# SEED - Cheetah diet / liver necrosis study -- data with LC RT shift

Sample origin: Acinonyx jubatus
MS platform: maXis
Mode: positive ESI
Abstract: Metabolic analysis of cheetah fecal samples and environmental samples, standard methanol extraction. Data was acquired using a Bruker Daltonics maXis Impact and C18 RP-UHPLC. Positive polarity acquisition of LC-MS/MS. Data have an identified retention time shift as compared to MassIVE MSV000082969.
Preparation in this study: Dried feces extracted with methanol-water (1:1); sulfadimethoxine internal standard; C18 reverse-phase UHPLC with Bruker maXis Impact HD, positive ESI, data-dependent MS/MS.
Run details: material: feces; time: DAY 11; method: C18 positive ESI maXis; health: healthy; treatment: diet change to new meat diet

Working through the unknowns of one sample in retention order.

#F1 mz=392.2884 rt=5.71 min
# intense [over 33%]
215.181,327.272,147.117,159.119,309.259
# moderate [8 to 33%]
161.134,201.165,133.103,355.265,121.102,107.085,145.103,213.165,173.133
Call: Likely 12-Ketolithocholic acid, CC(CCC(=O)O)C1CCC2C3CCC4CC(O)CCC4(C)C3CC(=O)C12C or a close isomer (C24H38O4, [M+H]+). Class: Steroids and steroid derivatives. What was isolated is the M+1 isotope of that ion.

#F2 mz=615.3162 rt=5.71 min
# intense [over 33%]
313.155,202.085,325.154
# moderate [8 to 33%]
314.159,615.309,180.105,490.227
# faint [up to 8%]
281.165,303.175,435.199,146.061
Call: Likely Urobilinogen, CCC1=C(C)C(Cc2[nH]c(Cc3[nH]c(CC4NC(=O)C(C)=C4CC)c(C)c3CCC(=O)O)c(CCC(=O)O)c2C)NC1=O (C33H44N4O6, [M+Na]+). Class: Tetrapyrroles and derivatives.
Fragment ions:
146.061: C9H8NO+
Chance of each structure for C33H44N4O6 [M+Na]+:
Urobilinogen, CCC1=C(C)C(Cc2[nH]c(Cc3[nH]c(CC4NC(=O)C(C)=C4CC)c(C)c3CCC(=O)O)c(CCC(=O)O)c2C)NC1=O (0.72)
CCC1=C(C)C(Cc2[nH]c(Cc3[nH]c(CC4NC(=O)C(CC)=C4C)c(C)c3CCC(=O)O)c(CCC(=O)O)c2C)NC1=O (0.08)
something else (0.20)

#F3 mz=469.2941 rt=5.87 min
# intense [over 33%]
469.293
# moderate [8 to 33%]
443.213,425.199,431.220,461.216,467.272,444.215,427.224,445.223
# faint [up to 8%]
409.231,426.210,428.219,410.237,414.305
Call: Best ion formula, uncertain: C27H42NaO5+. A better scan would help confirm this. Much of the strong signal is not assigned to this ion.

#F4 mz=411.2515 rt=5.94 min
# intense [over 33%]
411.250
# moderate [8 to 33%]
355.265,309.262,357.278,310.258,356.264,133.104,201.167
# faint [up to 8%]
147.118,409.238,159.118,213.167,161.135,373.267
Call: Composition C24H36NaO4+; not identified further. A better scan would help confirm this.
Fragment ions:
133.104: C10H13+
147.118: C11H15+
159.118: C12H15+
161.135: C12H17+
201.167: C15H21+
213.167: C16H21+ loss of C8H15NaO4
309.262: C23H33+ loss of CH3NaO4
411.250: precursor

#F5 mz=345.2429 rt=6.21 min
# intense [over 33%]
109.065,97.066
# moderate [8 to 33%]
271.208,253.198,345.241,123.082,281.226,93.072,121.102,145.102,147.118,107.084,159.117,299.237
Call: Tentatively 3-oxo-23,24-bisnor-4-cholenoate, CC(C(=O)O)C1CCC2C3CCC4=CC(=O)CCC4(C)C3CCC12C (C22H32O3, [M+H]+).
Fragment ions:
93.072: C7H9+
97.066: C6H9O+
109.065: C7H9O+
121.102: C9H13+
123.082: C8H11O+
145.102: C11H13+
147.118: C11H15+ loss of C11H18O3
159.117: C12H15+ loss of C10H18O3
253.198: C19H25+ loss of C3H8O3
271.208: C19H27O+ loss of C3H6O2
281.226: C21H29+ loss of CH2O2 + H2O
299.237: C21H31O+ loss of CH2O2
345.241: precursor
Chance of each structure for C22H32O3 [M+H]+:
3-oxo-23,24-bisnor-4-cholenoate, CC(C(=O)O)C1CCC2C3CCC4=CC(=O)CCC4(C)C3CCC12C (0.55)
CC(O)(C=O)C1CCC2C3CCC4=CC(=O)CCC4(C)C3CCC21C (0.06)
Testosterone propionate, CCC(=O)OC1CCC2C3CC=C4CC(=O)CCC4(C)C3CCC12C (0.04)
something else (0.35)

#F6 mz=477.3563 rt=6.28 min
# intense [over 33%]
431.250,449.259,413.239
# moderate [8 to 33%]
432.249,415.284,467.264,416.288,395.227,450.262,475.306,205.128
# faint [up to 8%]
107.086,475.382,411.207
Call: Best ion formula, uncertain: C27H50NaO5+. Another ion of the same compound would help confirm this. Much of the strong signal is not assigned to this ion.

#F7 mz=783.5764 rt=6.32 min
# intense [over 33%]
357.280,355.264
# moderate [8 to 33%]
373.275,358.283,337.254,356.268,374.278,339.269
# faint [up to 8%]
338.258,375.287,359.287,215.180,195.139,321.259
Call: Tentatively CC(CCC(=O)O)C1CCC2C3C(O)CC4CC(OC(=O)CCC(C)C5CCC6C7C(O)CC8CC(O)CCC8(C)C7CC(O)C56C)CCC4(C)C3CCC12C or a related isomer (C48H78O8, [M+H]+).
Fragment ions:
337.254: C24H33O+
339.269: C24H35O+
355.264: C24H35O2+
357.280: C24H37O2+
373.275: C24H37O3+
Chance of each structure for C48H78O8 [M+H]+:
CC(CCC(=O)O)C1CCC2C3C(O)CC4CC(OC(=O)CCC(C)C5CCC6C7C(O)CC8CC(O)CCC8(C)C7CC(O)C56C)CCC4(C)C3CCC12C (0.38)
CC(CCC(=O)OC1CCC2(C)C(C1)CC(O)C1C2CC(O)C2(C)C(C(C)CCC(=O)O)CCC12)C1CCC2C3CCC4CC(O)CCC4(C)C3CC(O)C12C (0.10)
CC(CCC(=O)OC1CCC2(C)C(C1)CC(O)C1C2CC(O)C2(C)C(C(C)CCC(=O)O)CCC12)C1CCC2C3C(O)CC4CC(O)CCC4(C)C3CCC12C (0.07)
something else (0.45)

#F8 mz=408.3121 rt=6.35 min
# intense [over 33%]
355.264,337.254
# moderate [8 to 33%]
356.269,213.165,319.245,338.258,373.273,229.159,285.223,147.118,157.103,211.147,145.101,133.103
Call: Tentatively 7alpha-hydroxy-3-oxo-5beta-cholan-24-oate, CC(CCC(=O)O)C1CCC2C3C(O)CC4CC(=O)CCC4(C)C3CCC12C or a related isomer (C24H38O4, [M+NH4]+).
Fragment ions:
133.103: C10H13+
145.101: C11H13+
147.118: C11H15+
157.103: C12H13+
211.147: C16H19+ loss of C8H23NO4
213.165: C16H21+ loss of C8H21NO4
319.245: C24H31+ loss of H11NO4
337.254: C24H33O+ loss of H9NO3
355.264: C24H35O2+ loss of 2 H2O + NH3
373.273: C24H37O3+ loss of H2O + NH3
Chance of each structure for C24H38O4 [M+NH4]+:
7alpha-hydroxy-3-oxo-5beta-cholan-24-oate, CC(CCC(=O)O)C1CCC2C3C(O)CC4CC(=O)CCC4(C)C3CCC12C (0.40)
12alpha-hydroxy-3-oxo-5beta-cholan-24-oate, CC(CCC(=O)O)C1CCC2C3CCC4CC(=O)CCC4(C)C3CC(O)C12C (0.24)
3beta-Hydroxy-11-oxo-5beta-cholan-24-oic Acid, CC(CCC(=O)O)C1CCC2C3CCC4CC(O)CCC4(C)C3C(=O)CC12C (0.06)
CC(CCC(=O)O)C1CCC2C3CC(=O)C4CC(O)CCC4(C)C3CCC12C (0.05)
something else (0.25)

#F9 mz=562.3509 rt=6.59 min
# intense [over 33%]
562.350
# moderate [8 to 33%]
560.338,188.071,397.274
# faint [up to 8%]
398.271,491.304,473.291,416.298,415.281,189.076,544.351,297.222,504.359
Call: Composition C33H49NNaO5+; not identified further. Class: Steroids and steroid derivatives.
Fragment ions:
415.281: C24H40NaO4+ loss of C9H9NO
562.350: precursor

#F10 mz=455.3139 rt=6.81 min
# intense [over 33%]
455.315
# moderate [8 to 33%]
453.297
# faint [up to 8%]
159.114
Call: Best ion formula, uncertain: C27H44NaO4+. A better scan would help confirm this.

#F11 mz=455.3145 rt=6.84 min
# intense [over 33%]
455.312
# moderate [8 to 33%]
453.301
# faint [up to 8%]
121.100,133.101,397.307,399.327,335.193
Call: Best ion formula, uncertain: C27H44NaO4+.
Fragment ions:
397.307: C25H42NaO2+ loss of C2H2O2
455.312: precursor
Chance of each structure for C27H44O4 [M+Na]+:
CC(C)CCCC(C)C1CCC2C3=CC(O)C45CC(O)CCC4(C)C3(CCC21C)OO5 (0.11)
something else (0.89)

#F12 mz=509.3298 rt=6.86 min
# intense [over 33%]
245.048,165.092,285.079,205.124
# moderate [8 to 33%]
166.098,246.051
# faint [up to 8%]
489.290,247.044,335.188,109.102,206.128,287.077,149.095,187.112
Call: Ion C29H49O5S+, likely [M+H]+ of C29H48O5S; structure open.
Fragment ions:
109.102: C8H13+
165.092: C10H13O2+
205.124: C13H17O2+
247.044: C13H11O3S+
285.079: C13H17O5S+
Chance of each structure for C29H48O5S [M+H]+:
Cc1c(C)c2c(c(C)c1OS(=O)(=O)O)CCC(C)(C=CCC(C)CCCC(C)CCCC(C)C)O2 (in silico) (0.10)
something else (0.90)

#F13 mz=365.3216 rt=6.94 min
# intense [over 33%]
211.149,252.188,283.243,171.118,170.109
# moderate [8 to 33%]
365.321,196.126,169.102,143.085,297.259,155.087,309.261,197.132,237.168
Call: Best ion formula, uncertain: C27H41+.
Fragment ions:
143.085: C11H11+
155.087: C12H11+
169.102: C13H13+ loss of C14H28
171.118: C13H15+ loss of C14H26
197.132: C15H17+ loss of C12H24
211.149: C16H19+ loss of C11H22
283.243: C21H31+ loss of C6H10
297.259: C22H33+ loss of C5H8
309.261: C23H33+ loss of C4H8
365.321: precursor
Chance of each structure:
Cc1cc2c(c3c1C(C(C)CCCC(C)C)CC3)CCC1CC(O)CCC21C as [M+H-H2O]+ (0.09)
Cc1c2c(cc3c1CCC1(C)C3CCC1C(C)CCCC(C)C)C=CCC2 as [M+H]+ (0.05)
something else (0.86)

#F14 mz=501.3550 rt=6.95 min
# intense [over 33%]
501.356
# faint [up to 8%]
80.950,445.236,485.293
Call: Best ion formula, uncertain: C29H50NaO5+. A better scan would help confirm this.

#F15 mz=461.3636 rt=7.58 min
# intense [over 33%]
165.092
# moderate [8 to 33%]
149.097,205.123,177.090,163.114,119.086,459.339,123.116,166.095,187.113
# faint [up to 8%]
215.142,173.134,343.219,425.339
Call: Ion C29H49O4+, likely [M+H]+ of C29H48O4; structure open.
Fragment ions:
119.086: C9H11+
149.097: C10H13O+
163.114: C11H15O+
165.092: C10H13O2+
173.134: C13H17+
187.113: C13H15O+
205.123: C13H17O2+
Chance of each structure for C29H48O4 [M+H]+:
13'-carboxy-alpha-tocopherol, Cc1c(C)c2c(c(C)c1O)CCC(C)(CCCC(C)CCCC(C)CCCC(C)C(=O)O)O2 (0.47)
Cc1c(O)cc2c(c1C)OC(C)(CCCC(C)C(CCC(C)CCCC(C)C)C(=O)O)CC2 (0.05)
something else (0.48)

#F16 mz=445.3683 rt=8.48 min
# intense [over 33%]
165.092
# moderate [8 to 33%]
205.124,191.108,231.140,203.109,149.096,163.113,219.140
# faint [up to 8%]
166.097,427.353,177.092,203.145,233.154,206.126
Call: Ion C29H49O3+, likely [M+H]+ of C29H48O3; structure open.
Fragment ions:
149.096: C10H13O+
163.113: C11H15O+
165.092: C10H13O2+
177.092: C11H13O2+
191.108: C12H15O2+
203.109: C13H15O2+
203.145: C14H19O+
205.124: C13H17O2+
219.140: C14H19O2+
231.140: C15H19O2+
233.154: C15H21O2+
Chance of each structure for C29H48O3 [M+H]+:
Cc1c(C)c2c(c(C)c1O)CC(=O)C(C)(CCCC(C)CCCC(C)CCCC(C)C)O2 (0.09)
Cc1c(C)c2c(c(C)c1O)CCC(C)(CCCC(C)CCCC(C)CCCC1(C)CO1)O2 (in silico) (0.07)
Cc1c(C)c2c(c(C)c1O)CCC(C)(CCCC(C)CCCC(C)CCC1OC1(C)C)O2 (in silico) (0.03)
something else (0.81)

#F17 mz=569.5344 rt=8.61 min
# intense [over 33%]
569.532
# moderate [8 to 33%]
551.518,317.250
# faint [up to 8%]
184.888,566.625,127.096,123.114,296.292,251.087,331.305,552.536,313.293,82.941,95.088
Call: Best ion formula, uncertain: C39H69O2+. A better scan would help confirm this.

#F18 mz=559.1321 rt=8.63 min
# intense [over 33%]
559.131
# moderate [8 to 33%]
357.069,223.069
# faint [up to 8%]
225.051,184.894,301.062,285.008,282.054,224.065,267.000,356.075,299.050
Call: Likely siloxane background ion. A better scan would help confirm this.

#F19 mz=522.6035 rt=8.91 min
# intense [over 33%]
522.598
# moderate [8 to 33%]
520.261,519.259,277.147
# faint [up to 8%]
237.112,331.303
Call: Best ion formula, uncertain: C36H76N+. A better scan would help confirm this.

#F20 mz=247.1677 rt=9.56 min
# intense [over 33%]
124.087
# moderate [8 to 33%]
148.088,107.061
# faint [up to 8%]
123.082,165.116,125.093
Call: Best ion formula, uncertain: C12H19N6+.
Fragment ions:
107.061: C6H7N2+ loss of C6H12N4
124.087: C6H10N3+ loss of C6H9N3
148.088: C8H10N3+ loss of C4H9N3
165.116: C8H13N4+ loss of C4H6N2

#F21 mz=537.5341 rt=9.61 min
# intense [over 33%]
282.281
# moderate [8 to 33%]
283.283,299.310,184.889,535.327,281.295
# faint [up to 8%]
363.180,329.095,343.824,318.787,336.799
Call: Tentatively N-[2-(hexadecanoylamino)ethyl]hexadecanamide, CCCCCCCCCCCCCCCC(=O)NCCNC(=O)CCCCCCCCCCCCCCC or a related isomer (C34H68N2O2, [M+H]+). Class: Fatty Acyls. A better scan would help confirm this.
Fragment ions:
281.295: C18H37N2+
282.281: C18H36NO+
299.310: C18H39N2O+
Chance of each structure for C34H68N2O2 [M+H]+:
N-[2-(hexadecanoylamino)ethyl]hexadecanamide, CCCCCCCCCCCCCCCC(=O)NCCNC(=O)CCCCCCCCCCCCCCC (0.50)
something else (0.50)

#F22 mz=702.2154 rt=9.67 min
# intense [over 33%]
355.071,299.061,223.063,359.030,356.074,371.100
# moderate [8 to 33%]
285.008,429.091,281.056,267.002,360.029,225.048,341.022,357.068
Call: Likely siloxane background ion.

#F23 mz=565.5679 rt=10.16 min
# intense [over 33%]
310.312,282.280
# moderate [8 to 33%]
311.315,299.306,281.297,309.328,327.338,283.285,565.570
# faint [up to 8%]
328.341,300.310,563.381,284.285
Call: Likely N-[2-(hexadecanoylamino)ethyl]octadecanamide, CCCCCCCCCCCCCCCCCC(=O)NCCNC(=O)CCCCCCCCCCCCCCC or a close isomer (C36H72N2O2, [M+H]+). Class: Fatty Acyls.
Fragment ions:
281.297: C18H37N2+
282.280: C18H36NO+
299.306: C18H39N2O+
309.328: C20H41N2+
310.312: C20H40NO+
327.338: C20H43N2O+
565.570: precursor
Chance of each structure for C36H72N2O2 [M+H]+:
N-[2-(hexadecanoylamino)ethyl]octadecanamide, CCCCCCCCCCCCCCCCCC(=O)NCCNC(=O)CCCCCCCCCCCCCCC (0.73)
something else (0.27)

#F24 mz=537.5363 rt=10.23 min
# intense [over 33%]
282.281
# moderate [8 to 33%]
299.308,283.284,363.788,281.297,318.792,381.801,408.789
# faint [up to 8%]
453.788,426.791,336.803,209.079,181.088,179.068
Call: Tentatively N-[2-(hexadecanoylamino)ethyl]hexadecanamide, CCCCCCCCCCCCCCCC(=O)NCCNC(=O)CCCCCCCCCCCCCCC or a related isomer (C34H68N2O2, [M+H]+).
Fragment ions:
281.297: C18H37N2+
282.281: C18H36NO+
299.308: C18H39N2O+
Chance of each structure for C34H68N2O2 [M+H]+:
N-[2-(hexadecanoylamino)ethyl]hexadecanamide, CCCCCCCCCCCCCCCC(=O)NCCNC(=O)CCCCCCCCCCCCCCC (0.63)
something else (0.37)

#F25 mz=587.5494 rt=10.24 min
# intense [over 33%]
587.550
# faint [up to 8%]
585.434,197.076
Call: Composition C36H72N2NaO2+; not identified further. Another ion of the same compound would help confirm this.

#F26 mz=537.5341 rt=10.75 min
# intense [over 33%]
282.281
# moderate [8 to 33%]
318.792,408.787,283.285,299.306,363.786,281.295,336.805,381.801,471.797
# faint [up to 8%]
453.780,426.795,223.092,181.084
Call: Tentatively N-[2-(hexadecanoylamino)ethyl]hexadecanamide, CCCCCCCCCCCCCCCC(=O)NCCNC(=O)CCCCCCCCCCCCCCC or a related isomer (C34H68N2O2, [M+H]+). Class: Fatty Acyls.
Fragment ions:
281.295: C18H37N2+
282.281: C18H36NO+
299.306: C18H39N2O+
Chance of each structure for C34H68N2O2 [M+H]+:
N-[2-(hexadecanoylamino)ethyl]hexadecanamide, CCCCCCCCCCCCCCCC(=O)NCCNC(=O)CCCCCCCCCCCCCCC (0.62)
something else (0.38)

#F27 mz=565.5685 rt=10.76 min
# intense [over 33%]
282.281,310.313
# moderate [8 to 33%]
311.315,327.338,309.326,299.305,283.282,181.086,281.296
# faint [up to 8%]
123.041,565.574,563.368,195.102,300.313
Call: Likely N-[2-(hexadecanoylamino)ethyl]octadecanamide, CCCCCCCCCCCCCCCCCC(=O)NCCNC(=O)CCCCCCCCCCCCCCC or a close isomer (C36H72N2O2, [M+H]+).
Fragment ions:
281.296: C18H37N2+
282.281: C18H36NO+
299.305: C18H39N2O+
309.326: C20H41N2+
310.313: C20H40NO+
327.338: C20H43N2O+
565.574: precursor
Chance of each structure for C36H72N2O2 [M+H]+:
N-[2-(hexadecanoylamino)ethyl]octadecanamide, CCCCCCCCCCCCCCCCCC(=O)NCCNC(=O)CCCCCCCCCCCCCCC (0.72)
something else (0.28)

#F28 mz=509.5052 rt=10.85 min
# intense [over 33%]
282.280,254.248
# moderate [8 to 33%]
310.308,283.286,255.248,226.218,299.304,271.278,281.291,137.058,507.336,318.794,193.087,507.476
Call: Tentatively N-[2-(tetradecanoylamino)ethyl]hexadecanamide, CCCCCCCCCCCCCCCC(=O)NCCNC(=O)CCCCCCCCCCCCC or a related isomer (C32H64N2O2, [M+H]+). A better scan would help confirm this.
Fragment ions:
226.218: C14H28NO+
254.248: C16H32NO+
271.278: C16H35N2O+
282.280: C18H36NO+
Chance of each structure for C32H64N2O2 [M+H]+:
N-[2-(tetradecanoylamino)ethyl]hexadecanamide, CCCCCCCCCCCCCCCC(=O)NCCNC(=O)CCCCCCCCCCCCC (0.62)
something else (0.38)

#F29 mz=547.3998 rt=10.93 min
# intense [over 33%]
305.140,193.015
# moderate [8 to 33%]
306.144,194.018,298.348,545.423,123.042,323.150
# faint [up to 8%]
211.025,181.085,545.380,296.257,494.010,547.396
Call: Ion C33H55O6+, likely [M+H]+ of C33H54O6; structure open.
Fragment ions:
193.015: C9H5O5+
211.025: C9H7O6+
305.140: C17H21O5+
323.150: C17H23O6+
Chance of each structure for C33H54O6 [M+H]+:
Tris(2-ethylhexyl)trimellitate, CCCCC(CC)COC(=O)c1ccc(C(=O)OCC(CC)CCCC)c(C(=O)OCC(CC)CCCC)c1 (0.27)
trioctyl benzene-1,2,4-tricarboxylate, CCCCCCCCOC(=O)c1ccc(C(=O)OCCCCCCCC)c(C(=O)OCCCCCCCC)c1 (0.19)
tris(6-methylheptyl) benzene-1,2,4-tricarboxylate, CC(C)CCCCCOC(=O)c1ccc(C(=O)OCCCCCC(C)C)c(C(=O)OCCCCCC(C)C)c1 (0.05)
trioctan-2-yl benzene-1,2,4-tricarboxylate, CCCCCCC(C)OC(=O)c1ccc(C(=O)OC(C)CCCCCC)c(C(=O)OC(C)CCCCCC)c1 (0.04)
something else (0.45)
